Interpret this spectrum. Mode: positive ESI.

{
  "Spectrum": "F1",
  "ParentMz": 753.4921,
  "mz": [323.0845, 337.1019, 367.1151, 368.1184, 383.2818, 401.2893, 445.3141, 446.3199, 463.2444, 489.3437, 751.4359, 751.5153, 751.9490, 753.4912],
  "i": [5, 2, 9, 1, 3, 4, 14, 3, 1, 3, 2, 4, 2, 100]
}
Candidate ion formulas, none certain: C45H69O9+, score 0.10. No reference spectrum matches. It comes off at 517 s.

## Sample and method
Organism: Homo sapiens
MS platform: maXis
Preparation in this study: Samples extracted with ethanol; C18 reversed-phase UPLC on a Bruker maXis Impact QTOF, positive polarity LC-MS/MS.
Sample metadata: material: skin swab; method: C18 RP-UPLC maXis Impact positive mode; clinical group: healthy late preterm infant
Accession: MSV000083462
